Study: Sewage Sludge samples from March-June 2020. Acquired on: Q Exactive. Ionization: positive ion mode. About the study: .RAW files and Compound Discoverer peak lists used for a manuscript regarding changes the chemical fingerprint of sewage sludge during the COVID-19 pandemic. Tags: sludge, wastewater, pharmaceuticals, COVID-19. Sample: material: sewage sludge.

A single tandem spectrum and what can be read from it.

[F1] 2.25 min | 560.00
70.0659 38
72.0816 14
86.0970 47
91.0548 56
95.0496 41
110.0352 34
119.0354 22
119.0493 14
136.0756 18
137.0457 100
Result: Reads as inorganic or metal-containing ion. A better scan would help confirm this.
